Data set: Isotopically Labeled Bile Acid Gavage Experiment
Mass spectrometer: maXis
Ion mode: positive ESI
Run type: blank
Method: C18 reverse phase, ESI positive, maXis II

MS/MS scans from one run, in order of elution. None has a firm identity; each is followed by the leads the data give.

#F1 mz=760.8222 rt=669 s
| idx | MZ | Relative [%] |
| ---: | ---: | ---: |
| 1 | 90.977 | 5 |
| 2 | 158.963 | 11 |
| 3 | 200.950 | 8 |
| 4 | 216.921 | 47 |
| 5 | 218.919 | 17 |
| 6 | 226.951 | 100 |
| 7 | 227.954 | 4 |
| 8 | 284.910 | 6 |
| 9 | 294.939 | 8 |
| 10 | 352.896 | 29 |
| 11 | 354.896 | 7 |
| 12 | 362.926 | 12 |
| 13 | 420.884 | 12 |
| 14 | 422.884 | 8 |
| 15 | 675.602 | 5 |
Likely salt cluster ion: C10H10O20ClNa12+.

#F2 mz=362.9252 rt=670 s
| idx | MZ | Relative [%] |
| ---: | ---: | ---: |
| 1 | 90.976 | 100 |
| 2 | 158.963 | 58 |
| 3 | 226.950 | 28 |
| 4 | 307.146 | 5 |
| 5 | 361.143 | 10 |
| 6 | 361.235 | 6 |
Likely inorganic or metal-containing ion.

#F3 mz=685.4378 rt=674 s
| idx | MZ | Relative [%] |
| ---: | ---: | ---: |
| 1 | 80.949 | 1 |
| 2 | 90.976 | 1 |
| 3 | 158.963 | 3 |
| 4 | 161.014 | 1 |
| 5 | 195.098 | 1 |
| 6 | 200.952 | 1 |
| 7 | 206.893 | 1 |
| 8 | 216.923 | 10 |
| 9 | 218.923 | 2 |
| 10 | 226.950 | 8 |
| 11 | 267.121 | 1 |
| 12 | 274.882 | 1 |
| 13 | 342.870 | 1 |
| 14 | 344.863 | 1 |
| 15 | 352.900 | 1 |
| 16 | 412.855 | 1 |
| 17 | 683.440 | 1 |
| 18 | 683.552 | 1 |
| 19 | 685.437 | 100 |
Ion formula C42H63NaO4P+; adduct and structure open. Another ion of the same compound would help confirm this.

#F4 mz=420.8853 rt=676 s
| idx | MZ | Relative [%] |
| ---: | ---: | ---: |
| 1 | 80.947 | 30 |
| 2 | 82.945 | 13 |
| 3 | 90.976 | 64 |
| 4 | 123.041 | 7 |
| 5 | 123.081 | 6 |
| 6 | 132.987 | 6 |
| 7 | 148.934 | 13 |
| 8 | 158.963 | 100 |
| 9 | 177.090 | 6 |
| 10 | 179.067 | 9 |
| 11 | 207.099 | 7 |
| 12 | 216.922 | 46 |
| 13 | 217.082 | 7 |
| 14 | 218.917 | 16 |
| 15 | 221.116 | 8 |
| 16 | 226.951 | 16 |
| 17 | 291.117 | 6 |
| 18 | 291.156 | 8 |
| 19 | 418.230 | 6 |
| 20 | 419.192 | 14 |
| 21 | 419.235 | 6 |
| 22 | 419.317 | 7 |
Likely inorganic or metal-containing ion.

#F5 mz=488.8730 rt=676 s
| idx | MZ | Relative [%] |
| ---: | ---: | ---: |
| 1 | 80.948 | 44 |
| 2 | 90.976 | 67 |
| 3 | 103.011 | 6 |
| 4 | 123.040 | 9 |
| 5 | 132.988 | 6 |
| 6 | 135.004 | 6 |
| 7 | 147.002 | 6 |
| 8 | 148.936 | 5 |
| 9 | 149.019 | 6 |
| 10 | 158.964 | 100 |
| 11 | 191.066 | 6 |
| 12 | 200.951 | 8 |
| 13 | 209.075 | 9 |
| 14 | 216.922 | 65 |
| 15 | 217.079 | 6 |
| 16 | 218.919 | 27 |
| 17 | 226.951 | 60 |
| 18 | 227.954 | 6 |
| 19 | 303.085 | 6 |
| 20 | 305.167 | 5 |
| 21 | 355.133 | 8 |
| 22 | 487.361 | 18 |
Likely inorganic or metal-containing ion.

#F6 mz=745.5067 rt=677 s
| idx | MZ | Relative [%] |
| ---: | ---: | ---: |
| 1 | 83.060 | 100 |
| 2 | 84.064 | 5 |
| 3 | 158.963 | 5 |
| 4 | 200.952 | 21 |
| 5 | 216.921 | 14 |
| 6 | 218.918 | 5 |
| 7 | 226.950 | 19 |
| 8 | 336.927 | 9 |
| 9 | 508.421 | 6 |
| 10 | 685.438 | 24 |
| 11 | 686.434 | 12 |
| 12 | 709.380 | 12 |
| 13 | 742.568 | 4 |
Neutral losses: C3H9N to 686.434. No formula scored well. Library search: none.

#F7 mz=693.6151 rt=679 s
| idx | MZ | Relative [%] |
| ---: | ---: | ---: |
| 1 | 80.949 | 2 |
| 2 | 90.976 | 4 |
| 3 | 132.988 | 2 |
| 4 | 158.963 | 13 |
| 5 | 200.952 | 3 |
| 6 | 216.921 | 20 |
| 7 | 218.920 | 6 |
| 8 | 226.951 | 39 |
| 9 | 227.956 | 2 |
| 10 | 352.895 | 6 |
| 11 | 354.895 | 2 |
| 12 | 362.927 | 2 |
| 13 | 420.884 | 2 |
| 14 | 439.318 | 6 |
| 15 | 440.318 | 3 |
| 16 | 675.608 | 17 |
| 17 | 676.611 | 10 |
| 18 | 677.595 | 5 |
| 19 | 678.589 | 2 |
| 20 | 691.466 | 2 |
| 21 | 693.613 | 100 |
Likely inorganic or metal-containing ion.

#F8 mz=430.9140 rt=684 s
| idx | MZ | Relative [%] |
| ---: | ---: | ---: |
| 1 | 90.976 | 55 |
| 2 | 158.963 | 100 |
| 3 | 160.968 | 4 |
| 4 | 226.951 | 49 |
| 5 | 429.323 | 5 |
Likely salt cluster ion: C6H6O12Na7+.
